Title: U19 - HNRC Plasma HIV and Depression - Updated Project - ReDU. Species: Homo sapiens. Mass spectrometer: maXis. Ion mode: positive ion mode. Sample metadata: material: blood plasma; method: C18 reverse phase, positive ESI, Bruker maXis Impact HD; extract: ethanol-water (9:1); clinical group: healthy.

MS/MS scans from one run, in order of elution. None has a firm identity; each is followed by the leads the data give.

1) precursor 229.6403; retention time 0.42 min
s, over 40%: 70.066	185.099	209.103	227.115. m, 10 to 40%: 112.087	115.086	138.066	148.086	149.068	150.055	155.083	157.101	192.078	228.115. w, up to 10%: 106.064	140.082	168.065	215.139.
Unassigned.

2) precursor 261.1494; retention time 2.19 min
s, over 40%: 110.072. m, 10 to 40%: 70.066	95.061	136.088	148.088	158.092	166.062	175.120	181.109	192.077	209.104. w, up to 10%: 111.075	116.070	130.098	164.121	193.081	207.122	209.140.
Low-mass fragments fit 130.098 C5H12N3O+, 95.061 C5H7N2+.

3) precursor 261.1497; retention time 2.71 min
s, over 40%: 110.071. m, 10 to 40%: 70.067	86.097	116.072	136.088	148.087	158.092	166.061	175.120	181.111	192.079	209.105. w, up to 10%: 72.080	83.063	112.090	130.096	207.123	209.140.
Low-mass fragments fit 110.071 C5H8N3+, 86.097 C5H12N+.

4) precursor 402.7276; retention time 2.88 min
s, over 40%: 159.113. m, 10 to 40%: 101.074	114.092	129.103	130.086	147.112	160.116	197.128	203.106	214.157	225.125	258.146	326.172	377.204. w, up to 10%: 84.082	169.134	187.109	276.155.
Low-mass fragments fit 159.113 C7H15N2O2+, 129.103 C6H13N2O+, 114.092 C6H12NO+.

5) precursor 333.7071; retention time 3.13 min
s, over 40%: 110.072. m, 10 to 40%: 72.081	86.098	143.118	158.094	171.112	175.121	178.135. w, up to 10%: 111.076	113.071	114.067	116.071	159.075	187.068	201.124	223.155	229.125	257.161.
Low-mass fragments fit 116.071 C5H10NO2+, 114.067 C4H8N3O+, 72.081 C4H10N+.

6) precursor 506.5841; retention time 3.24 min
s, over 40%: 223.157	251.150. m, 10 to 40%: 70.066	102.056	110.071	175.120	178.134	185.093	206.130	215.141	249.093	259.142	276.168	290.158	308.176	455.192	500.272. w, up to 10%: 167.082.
Low-mass fragments fit 70.066 C4H8N+.

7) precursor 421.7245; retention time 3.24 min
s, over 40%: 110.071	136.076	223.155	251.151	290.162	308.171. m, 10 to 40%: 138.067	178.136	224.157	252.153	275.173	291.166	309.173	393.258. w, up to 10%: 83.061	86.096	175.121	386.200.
Low-mass fragments fit 138.067 C6H8N3O+, 110.071 C5H8N3+, 86.096 C5H12N+, 83.061 C4H7N2+.

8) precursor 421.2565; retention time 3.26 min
s, over 40%: 110.072 [C5H8N3+]	178.135 [C10H16N3+]	223.155 [C11H19N4O+]	251.151 [C12H19N4O2+]	290.162 [C14H20N5O2+]. m, 10 to 40%: 224.161	252.152	291.164	308.172. w, up to 10%: 86.097 [C5H12N+]	136.075	138.068	166.061	179.138	206.129 [C11H16N3O+]	262.165	309.175	393.264.
Best ion formula, uncertain: C20H33N6O4+. Another ion of the same compound would help confirm this. Estimated probability 0.58.

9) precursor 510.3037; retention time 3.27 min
s, over 40%: 110.072 [C5H8N3+]	223.156 [C11H19N4O+]	251.151. m, 10 to 40%: 178.134 [C10H16N3+]	224.158	252.155	290.163 [C14H20N5O2+]	308.172 [C14H22N5O3+]	510.303 [precursor]. w, up to 10%: 86.097 [C5H12N+]	138.066 [C6H8N3O+]	143.119 [C7H15N2O+]	171.112	206.129 [C11H16N3O+]	291.163	393.262 [C19H33N6O3+]	421.256 [C20H33N6O4+]	492.289.
[M+H]+ of C23H39N7O6; a weak lead is CC(C)CC(NC(=O)CNC(=O)C(CC(C)C)NC(=O)C(N)Cc1cnc[nH]1)C(=O)NC(C)C(=O)O or something close to it. Class: Polypeptides. Estimated probability 0.52.
Candidates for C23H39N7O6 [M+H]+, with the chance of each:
  0.32 CC(C)CC(NC(=O)CNC(=O)C(CC(C)C)NC(=O)C(N)Cc1cnc[nH]1)C(=O)NC(C)C(=O)O
  0.03 CCC(C)C(NC(=O)C(N)Cc1cnc[nH]1)C(=O)NCC(=O)NC(CC(C)C)C(=O)NC(C)C(=O)O (in silico)
  0.65 something else

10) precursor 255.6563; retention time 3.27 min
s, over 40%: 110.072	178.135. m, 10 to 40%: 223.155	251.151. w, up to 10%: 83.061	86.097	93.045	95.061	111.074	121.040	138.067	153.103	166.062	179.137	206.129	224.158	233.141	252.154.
No confident match or formula.

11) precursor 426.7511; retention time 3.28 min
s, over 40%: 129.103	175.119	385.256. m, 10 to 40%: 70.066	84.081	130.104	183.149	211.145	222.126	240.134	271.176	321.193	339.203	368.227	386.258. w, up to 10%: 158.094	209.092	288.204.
Low-mass fragments fit 129.103 C6H13N2O+, 84.081 C5H10N+.

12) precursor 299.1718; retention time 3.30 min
s, over 40%: 110.072 [C5H8N3+]	208.073	225.099 [C9H13N4O3+]. m, 10 to 40%: 86.097 [C5H12N+]	152.082 [C7H10N3O+]	166.060	167.094 [C7H11N4O+]	179.094 [C8H11N4O+]	195.088 [C8H11N4O2+]	197.104 [C8H13N4O2+]	207.088	226.102. w, up to 10%: 90.055 [C3H8NO2+]	122.073	138.067 [C6H8N3O+]	180.077 [C8H10N3O2+]	190.061	209.074.
Best ion formula, uncertain: C13H23N4O4+. Estimated probability 0.75.

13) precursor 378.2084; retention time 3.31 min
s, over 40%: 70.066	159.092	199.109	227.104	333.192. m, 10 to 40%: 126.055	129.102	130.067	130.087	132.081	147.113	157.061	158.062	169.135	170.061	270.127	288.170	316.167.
Low-mass fragments fit 159.092 C10H11N2+, 147.113 C6H15N2O2+, 132.081 C9H10N+, 130.087 C6H12NO2+.

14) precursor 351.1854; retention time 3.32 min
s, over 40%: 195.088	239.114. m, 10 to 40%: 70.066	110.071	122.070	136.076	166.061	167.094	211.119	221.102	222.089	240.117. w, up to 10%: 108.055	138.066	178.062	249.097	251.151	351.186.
Low-mass fragments fit 138.066 C6H8N3O+, 136.076 C8H10NO+, 110.071 C5H8N3+, 70.066 C4H8N+.

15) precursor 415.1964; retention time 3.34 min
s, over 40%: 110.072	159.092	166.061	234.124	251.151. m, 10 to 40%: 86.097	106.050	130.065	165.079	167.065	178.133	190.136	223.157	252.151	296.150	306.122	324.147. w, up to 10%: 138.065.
Low-mass fragments fit 159.092 C10H11N2+, 130.065 C9H8N+, 110.072 C5H8N3+, 106.050 C3H8NO3+, 86.097 C5H12N+.
